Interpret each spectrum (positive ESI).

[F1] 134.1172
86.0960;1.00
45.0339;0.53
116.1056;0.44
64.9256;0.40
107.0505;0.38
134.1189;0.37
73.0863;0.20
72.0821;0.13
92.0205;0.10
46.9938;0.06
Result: C6H16NO2+; most likely C6H15NO2 as [M+H]+. No structure assigned. tR 22.9 min.

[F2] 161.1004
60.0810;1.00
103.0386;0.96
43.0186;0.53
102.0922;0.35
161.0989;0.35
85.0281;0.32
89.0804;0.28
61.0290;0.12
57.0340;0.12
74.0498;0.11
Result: Low-mass fragments fit 57.0340 C3H5O+, 43.0186 C2H3O+. tR 18.8 min.

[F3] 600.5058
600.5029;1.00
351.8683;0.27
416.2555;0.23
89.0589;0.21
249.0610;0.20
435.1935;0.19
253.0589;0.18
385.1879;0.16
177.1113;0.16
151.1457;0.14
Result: Low-mass fragments fit 89.0589 C4H9O2+. tR 18.7 min.

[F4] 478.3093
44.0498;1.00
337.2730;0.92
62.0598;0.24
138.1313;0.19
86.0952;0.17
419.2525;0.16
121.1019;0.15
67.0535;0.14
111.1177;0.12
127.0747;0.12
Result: Low-mass fragments fit 121.1019 C9H13+, 111.1177 C8H15+, 86.0952 C5H12N+, 62.0598 C2H8NO+, 44.0498 C2H6N+. tR 12.8 min.

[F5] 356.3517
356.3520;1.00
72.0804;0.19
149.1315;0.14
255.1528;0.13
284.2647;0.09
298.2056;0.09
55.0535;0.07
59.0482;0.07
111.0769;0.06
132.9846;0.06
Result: Best ion formula, uncertain: C22H46NO2+. tR 24.7 min.

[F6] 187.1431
58.0657;1.00 C3H8N+
60.0805;0.42 C3H10N+
187.1422;0.35 C9H19N2O2+ precursor
72.0791;0.28
169.1304;0.17
183.9243;0.12
145.0300;0.09
102.0547;0.09 C4H8NO2+ (C5H11N lost)
86.0963;0.08 C5H12N+
141.1410;0.07
Result: C9H19N2O2+; most likely C9H18N2O2 as [M+H]+. No structure assigned. tR 23.1 min.

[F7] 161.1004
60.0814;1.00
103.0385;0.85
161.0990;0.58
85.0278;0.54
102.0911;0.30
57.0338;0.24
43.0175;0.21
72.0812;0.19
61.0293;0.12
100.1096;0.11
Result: Low-mass fragments fit 57.0338 C3H5O+, 43.0175 C2H3O+. tR 19.6 min.

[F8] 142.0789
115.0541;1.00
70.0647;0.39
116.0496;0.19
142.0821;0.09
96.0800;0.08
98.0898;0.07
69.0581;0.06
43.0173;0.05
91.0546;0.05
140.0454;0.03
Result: Low-mass fragments fit 115.0541 C9H7+. tR 20.5 min.

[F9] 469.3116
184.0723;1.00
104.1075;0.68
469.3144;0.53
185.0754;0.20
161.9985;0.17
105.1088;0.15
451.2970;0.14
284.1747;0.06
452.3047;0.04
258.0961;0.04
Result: Composition C22H47NO7P+; not identified further. Likely class: Glycerophospholipids. What was isolated is the M+1 isotope of that ion. tR 13.2 min.

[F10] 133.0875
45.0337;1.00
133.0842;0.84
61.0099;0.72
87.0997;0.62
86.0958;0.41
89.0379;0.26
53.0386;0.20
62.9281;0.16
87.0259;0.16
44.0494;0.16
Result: Low-mass fragments fit 89.0379 C7H5+, 45.0337 C2H5O+. tR 20.5 min.

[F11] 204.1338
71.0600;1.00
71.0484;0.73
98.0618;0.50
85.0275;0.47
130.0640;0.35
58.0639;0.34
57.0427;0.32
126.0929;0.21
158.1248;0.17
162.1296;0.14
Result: Low-mass fragments fit 71.0600 C3H7N2+, 58.0639 C3H8N+. tR 24.1 min.

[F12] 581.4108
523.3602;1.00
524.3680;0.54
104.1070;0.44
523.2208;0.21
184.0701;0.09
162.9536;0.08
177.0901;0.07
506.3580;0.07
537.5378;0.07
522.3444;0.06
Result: Low-mass fragments fit 104.1070 C5H14NO+. tR 12.4 min.

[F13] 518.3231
104.1059;1.00 C5H14NO+
184.0737;0.82
518.3228;0.69 C24H50NNaO7P+ precursor
109.1028;0.22
108.9906;0.20
186.0768;0.17
221.0801;0.15 C12H13O4+
146.9823;0.14 C2H5NaO4P+
205.1572;0.12
125.0001;0.10
Result: Tentatively the lipid LPC 16:0 (C24H50NO7P, [M+Na]+). This ion alone may not settle the call. tR 14.2 min.

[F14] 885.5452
885.5442;1.00 C45H83NaO13P+ precursor
625.5141;0.27
283.0120;0.10
286.2237;0.10
95.0854;0.08 C7H11+
604.5342;0.07
339.2853;0.05 C19H40NaO3+
603.5302;0.04
682.7997;0.03
363.9192;0.03
Result: C45H83NaO13P+; most likely C45H83O13P as [M+Na]+. No structure assigned. tR 15.2 min.

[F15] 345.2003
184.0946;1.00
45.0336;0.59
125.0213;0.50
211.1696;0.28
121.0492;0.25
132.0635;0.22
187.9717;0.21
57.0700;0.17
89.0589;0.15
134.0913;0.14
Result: Low-mass fragments fit 89.0589 C4H9O2+, 57.0700 C4H9+, 45.0336 C2H5O+. tR 21.2 min.

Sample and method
Organism or sample type: Homo sapiens
Mass spectrometer: 6545 Q-TOF LC/MS
Dose: 10 uL injection
Data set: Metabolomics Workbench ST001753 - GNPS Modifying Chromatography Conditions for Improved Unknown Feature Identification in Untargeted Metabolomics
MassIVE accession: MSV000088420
